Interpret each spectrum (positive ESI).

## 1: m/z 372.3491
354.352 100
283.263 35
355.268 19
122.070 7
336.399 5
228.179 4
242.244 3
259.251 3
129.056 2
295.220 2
Best ion formula, uncertain: C22H46NO3+. Some main peaks are unassigned, so the spectrum may be mixed. It comes off at 553 s.

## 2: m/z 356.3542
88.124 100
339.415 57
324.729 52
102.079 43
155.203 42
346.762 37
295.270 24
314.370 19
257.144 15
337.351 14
Ion formula C22H46NO2+; adduct and structure open. Some main peaks are unassigned, so the spectrum may be mixed. It comes off at 556 s.

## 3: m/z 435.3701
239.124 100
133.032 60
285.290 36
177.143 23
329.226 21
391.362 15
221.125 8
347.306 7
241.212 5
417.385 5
Ion formula C24H51O6+; adduct and structure open. This scan alone may not settle the call. Some main peaks are unassigned, so the spectrum may be mixed. It comes off at 560 s.

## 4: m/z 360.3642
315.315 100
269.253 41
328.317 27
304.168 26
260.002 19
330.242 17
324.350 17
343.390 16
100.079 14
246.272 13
Best ion formula, uncertain: C25H46N+. Some main peaks are unassigned, so the spectrum may be mixed. It comes off at 561 s.

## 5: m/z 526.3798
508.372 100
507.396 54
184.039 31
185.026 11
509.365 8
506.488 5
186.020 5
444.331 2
Best ion formula, uncertain: C26H55NO7P+. What was isolated is the M+2 isotope of that ion. It comes off at 562 s.

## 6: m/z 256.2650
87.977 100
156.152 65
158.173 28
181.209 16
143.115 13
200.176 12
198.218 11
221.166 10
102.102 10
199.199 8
Best ion formula, uncertain: C16H34NO+. This scan alone may not settle the call. Some main peaks are unassigned, so the spectrum may be mixed. It comes off at 567 s.

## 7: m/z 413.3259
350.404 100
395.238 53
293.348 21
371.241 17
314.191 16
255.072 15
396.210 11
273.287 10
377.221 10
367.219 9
Ion formula C22H46NaO5+; adduct and structure open. This ion alone may not settle the call. Some main peaks are unassigned, so the spectrum may be mixed. It comes off at 571 s.

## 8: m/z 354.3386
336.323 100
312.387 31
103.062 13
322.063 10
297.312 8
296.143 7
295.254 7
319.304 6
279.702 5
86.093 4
Best ion formula, uncertain: C22H44NO2+. It comes off at 574 s.

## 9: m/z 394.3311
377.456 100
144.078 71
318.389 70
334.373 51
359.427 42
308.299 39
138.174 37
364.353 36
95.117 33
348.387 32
Ion formula C22H45NNaO3+; adduct and structure open. This ion alone may not settle the call. Some main peaks are unassigned, so the spectrum may be mixed. It comes off at 577 s.

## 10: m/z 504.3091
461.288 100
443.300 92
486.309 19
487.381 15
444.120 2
Best ion formula, uncertain: C23H48NNaO7P+. This scan alone may not settle the call. It comes off at 579 s.

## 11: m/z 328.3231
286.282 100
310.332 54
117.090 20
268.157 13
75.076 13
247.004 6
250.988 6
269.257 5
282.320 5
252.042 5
Best ion formula, uncertain: C20H42NO2+. Some main peaks are unassigned, so the spectrum may be mixed. It comes off at 585 s.

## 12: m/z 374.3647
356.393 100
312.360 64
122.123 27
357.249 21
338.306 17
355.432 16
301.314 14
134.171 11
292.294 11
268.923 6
Best ion formula, uncertain: C22H48NO3+. This scan alone may not settle the call. Some main peaks are unassigned, so the spectrum may be mixed. It comes off at 587 s.

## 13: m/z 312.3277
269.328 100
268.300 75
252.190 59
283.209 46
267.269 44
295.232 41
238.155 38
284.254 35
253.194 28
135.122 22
Losses from the precursor: C2H7N to 267.269. Best ion formula, uncertain: C20H42NO+. Some main peaks are unassigned, so the spectrum may be mixed. It comes off at 588 s.

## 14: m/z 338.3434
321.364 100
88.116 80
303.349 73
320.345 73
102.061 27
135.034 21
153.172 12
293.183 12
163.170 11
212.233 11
Best ion formula, uncertain: C22H44NO+. This scan alone may not settle the call. Some main peaks are unassigned, so the spectrum may be mixed. It comes off at 589 s.

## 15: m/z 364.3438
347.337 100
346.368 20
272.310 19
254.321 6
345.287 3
Best ion formula, uncertain: C20H46NO4+. This ion alone may not settle the call. It comes off at 589 s.

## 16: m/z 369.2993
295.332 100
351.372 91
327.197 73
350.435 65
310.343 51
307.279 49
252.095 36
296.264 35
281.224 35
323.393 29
Best ion formula, uncertain: C20H42NaO4+. This ion alone may not settle the call. Some main peaks are unassigned, so the spectrum may be mixed. It comes off at 592 s.

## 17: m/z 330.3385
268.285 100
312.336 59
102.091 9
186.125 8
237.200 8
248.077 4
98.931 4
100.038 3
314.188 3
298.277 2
Best ion formula, uncertain: C20H44NO2+. Some main peaks are unassigned, so the spectrum may be mixed. It comes off at 593 s.

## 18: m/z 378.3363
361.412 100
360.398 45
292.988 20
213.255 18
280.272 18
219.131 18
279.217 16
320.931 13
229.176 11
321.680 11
Best ion formula, uncertain: C22H45NNaO2+. This ion alone may not settle the call. Some main peaks are unassigned, so the spectrum may be mixed. It comes off at 593 s.

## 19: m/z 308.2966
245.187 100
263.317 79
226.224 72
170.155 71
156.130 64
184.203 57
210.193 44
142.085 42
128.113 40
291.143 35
Best ion formula, uncertain: C20H38NO+. Some main peaks are unassigned, so the spectrum may be mixed. It comes off at 594 s.

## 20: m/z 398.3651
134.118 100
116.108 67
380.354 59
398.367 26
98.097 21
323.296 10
Losses from the precursor: H2O to 380.354. Peaks explained: 380.354 C24H46NO2+, 134.118 C6H16NO2+, 116.108 C6H14NO+. A weak lead: FA 18:1 amide of diisopropanolamine, C24H47NO3, [M+H]+. It comes off at 596 s.

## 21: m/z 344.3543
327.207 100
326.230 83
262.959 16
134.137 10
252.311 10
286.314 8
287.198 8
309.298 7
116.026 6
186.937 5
Best ion formula, uncertain: C21H46NO2+. Some main peaks are unassigned, so the spectrum may be mixed. It comes off at 599 s.

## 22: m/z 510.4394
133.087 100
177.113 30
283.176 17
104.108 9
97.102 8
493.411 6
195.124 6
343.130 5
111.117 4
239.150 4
Fragment formulas: 283.176 C12H27O7+, 97.102 C7H13+. Tentatively CCCCCCCCCCCCCCCOCCOCCOCCOCCOCCOCCO or a related isomer (C27H56O7, [M+NH4]+). Class: Organooxygen compounds. It comes off at 600 s.
Chance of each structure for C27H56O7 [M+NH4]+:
  CCCCCCCCCCCCCCCOCCOCCOCCOCCOCCOCCO, p=0.27
  none of these, p=0.73

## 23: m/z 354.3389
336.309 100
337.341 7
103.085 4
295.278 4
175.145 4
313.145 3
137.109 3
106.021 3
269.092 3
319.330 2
Best ion formula, uncertain: C22H44NO2+. This scan alone may not settle the call. Some main peaks are unassigned, so the spectrum may be mixed. It comes off at 601 s.

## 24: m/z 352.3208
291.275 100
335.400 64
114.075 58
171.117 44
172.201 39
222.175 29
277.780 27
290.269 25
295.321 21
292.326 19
Best ion formula, uncertain: C20H43NNaO2+. This ion alone may not settle the call. Some main peaks are unassigned, so the spectrum may be mixed. It comes off at 606 s.

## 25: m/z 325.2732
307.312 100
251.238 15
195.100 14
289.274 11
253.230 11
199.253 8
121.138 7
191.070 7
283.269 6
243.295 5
Ion formula C18H38NaO3+; adduct and structure open. This ion alone may not settle the call. Some main peaks are unassigned, so the spectrum may be mixed. It comes off at 609 s.

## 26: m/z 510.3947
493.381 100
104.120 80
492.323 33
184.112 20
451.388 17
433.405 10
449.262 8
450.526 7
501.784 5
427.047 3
Best ion formula, uncertain: C26H57NO6P+. Some main peaks are unassigned, so the spectrum may be mixed. It comes off at 613 s.

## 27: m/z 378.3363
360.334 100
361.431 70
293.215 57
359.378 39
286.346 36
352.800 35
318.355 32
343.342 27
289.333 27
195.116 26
Ion formula C22H45NNaO2+; adduct and structure open. This ion alone may not settle the call. Some main peaks are unassigned, so the spectrum may be mixed. It comes off at 614 s.

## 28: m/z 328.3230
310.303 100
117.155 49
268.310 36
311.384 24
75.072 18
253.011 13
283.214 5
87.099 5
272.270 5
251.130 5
Best ion formula, uncertain: C20H42NO2+. Some main peaks are unassigned, so the spectrum may be mixed. It comes off at 615 s.

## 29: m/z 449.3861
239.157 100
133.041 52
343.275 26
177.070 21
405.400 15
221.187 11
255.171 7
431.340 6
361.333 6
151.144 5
Ion formula C25H53O6+; adduct and structure open. This scan alone may not settle the call. Some main peaks are unassigned, so the spectrum may be mixed. It comes off at 616 s.

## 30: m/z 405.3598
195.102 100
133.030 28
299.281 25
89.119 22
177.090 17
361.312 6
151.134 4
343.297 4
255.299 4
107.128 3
Ion formula C23H49O5+; adduct and structure open. This scan alone may not settle the call. It comes off at 629 s.

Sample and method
Species: Homo sapiens
Acquired on: LTQ Orbitrap Velos
Preparation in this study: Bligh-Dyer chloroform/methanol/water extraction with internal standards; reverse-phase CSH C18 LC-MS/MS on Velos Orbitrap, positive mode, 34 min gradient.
Sample: material: cells; time: 48 h; strain: HEK293T; treatment: viral protein NSP7 plasmid
Project: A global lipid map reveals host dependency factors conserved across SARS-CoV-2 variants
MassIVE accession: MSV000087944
